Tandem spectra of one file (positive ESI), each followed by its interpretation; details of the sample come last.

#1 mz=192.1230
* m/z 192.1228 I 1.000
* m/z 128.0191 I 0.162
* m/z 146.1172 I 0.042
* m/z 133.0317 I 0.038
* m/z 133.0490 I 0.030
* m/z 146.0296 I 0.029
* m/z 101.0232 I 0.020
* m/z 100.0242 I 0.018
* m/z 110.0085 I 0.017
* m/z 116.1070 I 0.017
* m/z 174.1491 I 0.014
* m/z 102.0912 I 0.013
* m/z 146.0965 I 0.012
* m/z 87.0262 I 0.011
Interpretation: Tentative composition C8H18NO4+. This spectrum alone may not be enough to confirm it. Observed at 0.4 min.

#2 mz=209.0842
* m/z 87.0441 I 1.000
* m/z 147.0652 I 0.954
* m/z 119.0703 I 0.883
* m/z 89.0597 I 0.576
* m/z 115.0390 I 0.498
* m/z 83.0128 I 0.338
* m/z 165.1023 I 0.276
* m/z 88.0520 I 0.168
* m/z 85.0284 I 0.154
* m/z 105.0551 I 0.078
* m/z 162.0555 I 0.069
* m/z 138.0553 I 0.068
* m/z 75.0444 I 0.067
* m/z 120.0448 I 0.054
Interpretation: Candidate ion formulas, none certain: C8H17O4S+, score 0.79. Top candidate: [M+H]+ of C8H16O4S. If C8H17O4S+: fragment formulas: 147.0652 C6H11O4+, 119.0703 C5H11O3+, 115.0390 C5H7O3+, 105.0551 C4H9O3+, 89.0597 C4H9O2+, 87.0441 C4H7O2+, 85.0284 C4H5O2+, 83.0128 C4H3O2+, 75.0444 C3H7O2+. Observed at 0.4 min.

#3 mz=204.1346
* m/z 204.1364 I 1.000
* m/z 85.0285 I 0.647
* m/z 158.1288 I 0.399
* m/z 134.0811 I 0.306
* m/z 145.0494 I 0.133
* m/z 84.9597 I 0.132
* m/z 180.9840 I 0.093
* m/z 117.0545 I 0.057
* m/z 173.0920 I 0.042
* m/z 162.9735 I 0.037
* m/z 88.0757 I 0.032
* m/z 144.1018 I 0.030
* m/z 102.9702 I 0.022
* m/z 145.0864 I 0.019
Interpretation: Mass differences fit CH2O2 to 158.1288. Candidate ion formulas, none certain: C8H18N3O3+, score 0.87. Top candidate: [M+H]+ of C8H17N3O3. If C8H18N3O3+: assigned ions: 173.0920 C7H13N2O3+, 158.1288 C7H16N3O+, 144.1018 C7H14NO2+, 134.0811 C5H12NO3+, 117.0545 C5H9O3+, 88.0757 C4H10NO+, 85.0285 C4H5O2+. Observed at 0.4 min.

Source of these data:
Source: Tunicata
Instrument: 6545 Q-TOF LC/MS
Preparation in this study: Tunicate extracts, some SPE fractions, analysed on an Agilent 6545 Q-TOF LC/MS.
Material: tunicate
Method: Agilent 6545 Q-TOF LC/MS
Dataset: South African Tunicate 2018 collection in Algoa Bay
